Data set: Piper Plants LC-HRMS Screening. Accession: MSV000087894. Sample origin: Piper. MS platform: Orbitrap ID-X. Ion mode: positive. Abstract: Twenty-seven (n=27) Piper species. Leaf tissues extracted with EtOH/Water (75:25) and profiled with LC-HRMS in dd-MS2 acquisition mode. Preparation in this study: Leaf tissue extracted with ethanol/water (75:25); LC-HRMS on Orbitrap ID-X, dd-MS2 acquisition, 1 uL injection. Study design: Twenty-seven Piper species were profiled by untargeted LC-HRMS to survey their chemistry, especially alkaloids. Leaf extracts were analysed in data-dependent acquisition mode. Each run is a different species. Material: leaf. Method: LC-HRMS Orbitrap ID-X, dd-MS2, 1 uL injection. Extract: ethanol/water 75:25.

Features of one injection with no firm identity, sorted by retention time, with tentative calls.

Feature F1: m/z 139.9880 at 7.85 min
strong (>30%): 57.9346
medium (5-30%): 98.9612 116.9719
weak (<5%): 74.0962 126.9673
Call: Likely inorganic or metal-containing ion.

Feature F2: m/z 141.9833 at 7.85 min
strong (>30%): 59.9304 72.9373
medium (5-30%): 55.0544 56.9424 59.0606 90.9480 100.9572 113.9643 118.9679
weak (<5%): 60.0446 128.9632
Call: Likely inorganic or metal-containing ion.

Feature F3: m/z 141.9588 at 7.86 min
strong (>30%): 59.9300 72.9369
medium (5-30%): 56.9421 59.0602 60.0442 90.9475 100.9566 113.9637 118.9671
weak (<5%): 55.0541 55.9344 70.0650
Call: Likely inorganic or metal-containing ion.

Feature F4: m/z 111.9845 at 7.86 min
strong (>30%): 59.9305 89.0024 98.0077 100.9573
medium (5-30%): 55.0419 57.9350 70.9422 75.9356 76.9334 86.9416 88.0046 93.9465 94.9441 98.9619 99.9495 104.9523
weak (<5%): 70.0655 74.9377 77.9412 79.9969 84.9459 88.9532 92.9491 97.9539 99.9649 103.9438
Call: Likely inorganic or metal-containing ion.

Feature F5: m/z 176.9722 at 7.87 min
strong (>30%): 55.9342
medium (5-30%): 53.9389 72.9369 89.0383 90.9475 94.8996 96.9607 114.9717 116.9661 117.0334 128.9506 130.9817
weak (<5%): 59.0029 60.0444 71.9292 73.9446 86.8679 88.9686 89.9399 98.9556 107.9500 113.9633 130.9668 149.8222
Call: Likely inorganic or metal-containing ion.

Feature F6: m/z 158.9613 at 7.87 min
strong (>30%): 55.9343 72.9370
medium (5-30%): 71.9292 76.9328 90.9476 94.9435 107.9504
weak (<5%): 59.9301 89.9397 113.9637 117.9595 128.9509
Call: Likely inorganic or metal-containing ion.

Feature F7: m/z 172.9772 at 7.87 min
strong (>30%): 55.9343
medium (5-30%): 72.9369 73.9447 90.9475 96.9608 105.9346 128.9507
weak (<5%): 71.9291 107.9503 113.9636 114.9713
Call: Likely inorganic or metal-containing ion.

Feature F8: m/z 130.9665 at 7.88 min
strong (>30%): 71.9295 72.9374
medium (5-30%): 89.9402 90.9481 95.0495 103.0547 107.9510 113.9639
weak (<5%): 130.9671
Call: Likely inorganic or metal-containing ion.

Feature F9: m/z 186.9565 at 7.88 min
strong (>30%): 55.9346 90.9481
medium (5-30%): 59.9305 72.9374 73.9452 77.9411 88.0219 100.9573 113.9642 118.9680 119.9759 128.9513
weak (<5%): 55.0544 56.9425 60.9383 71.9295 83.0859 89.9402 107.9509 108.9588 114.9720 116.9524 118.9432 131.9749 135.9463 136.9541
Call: Likely inorganic or metal-containing ion.

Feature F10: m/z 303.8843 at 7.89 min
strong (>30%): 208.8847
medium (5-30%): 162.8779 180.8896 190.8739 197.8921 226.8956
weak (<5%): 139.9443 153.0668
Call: Likely inorganic or metal-containing ion.

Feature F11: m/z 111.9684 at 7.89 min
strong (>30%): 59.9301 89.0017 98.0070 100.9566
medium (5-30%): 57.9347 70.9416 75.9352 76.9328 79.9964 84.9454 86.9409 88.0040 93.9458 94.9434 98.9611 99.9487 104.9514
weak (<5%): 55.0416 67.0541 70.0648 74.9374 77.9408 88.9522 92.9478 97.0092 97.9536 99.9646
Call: Likely inorganic or metal-containing ion.

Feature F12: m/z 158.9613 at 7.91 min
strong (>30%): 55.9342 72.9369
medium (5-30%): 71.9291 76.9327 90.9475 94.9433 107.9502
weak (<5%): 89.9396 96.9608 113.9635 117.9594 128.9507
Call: Likely inorganic or metal-containing ion.

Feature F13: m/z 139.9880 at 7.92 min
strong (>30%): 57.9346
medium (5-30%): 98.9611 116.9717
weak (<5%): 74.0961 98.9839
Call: Likely inorganic or metal-containing ion.

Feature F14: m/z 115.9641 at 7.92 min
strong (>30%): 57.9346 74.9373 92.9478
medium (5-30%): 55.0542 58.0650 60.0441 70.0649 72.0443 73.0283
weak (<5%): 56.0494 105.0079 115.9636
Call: Probably not a sample metabolite as such: nickel adduct ion, NiC2H4NO+.

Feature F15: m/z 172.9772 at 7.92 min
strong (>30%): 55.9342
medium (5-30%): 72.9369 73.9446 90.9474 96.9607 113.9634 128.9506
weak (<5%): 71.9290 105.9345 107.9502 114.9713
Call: Likely inorganic or metal-containing ion.

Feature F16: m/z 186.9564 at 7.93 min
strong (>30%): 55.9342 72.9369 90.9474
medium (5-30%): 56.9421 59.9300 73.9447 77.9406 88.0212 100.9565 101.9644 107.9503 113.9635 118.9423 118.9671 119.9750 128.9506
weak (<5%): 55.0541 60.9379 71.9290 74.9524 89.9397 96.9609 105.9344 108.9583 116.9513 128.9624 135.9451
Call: Likely inorganic or metal-containing ion.

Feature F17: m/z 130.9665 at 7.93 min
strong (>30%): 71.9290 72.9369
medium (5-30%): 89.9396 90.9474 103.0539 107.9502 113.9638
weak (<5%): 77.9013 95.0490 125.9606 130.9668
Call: Likely inorganic or metal-containing ion.

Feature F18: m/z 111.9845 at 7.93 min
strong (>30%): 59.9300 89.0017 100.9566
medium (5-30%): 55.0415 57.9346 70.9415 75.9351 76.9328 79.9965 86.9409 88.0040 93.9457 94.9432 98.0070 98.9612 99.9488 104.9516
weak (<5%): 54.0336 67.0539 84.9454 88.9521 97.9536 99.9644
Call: Likely inorganic or metal-containing ion.

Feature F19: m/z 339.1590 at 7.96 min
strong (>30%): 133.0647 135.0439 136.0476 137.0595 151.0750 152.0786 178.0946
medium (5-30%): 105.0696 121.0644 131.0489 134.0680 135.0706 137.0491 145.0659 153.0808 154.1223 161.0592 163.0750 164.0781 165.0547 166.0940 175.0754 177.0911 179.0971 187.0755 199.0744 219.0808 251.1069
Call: Tentative composition C21H23O4+.
Assigned peaks: m/z 251.1069 C17H15O2+ (loss of C4H8O2); m/z 219.0808 C16H11O+ (loss of C5H12O3); m/z 199.0744 C13H11O2+ (loss of C8H12O2); m/z 187.0755 C12H11O2+ (loss of C9H12O2); m/z 177.0911 C11H13O2+ (loss of C10H10O2); m/z 175.0754 C11H11O2+ (loss of C10H12O2); m/z 165.0547 C9H9O3+ (loss of C12H14O); m/z 163.0750 C10H11O2+ (loss of C11H12O2); m/z 161.0592 C10H9O2+ (loss of C11H14O2); m/z 151.0750 C9H11O2+ (loss of C12H12O2); m/z 137.0595 C8H9O2+; m/z 135.0439 C8H7O2+; m/z 133.0647 C9H9O+; m/z 131.0489 C9H7O+; m/z 121.0644 C8H9O+; m/z 105.0696 C8H9+
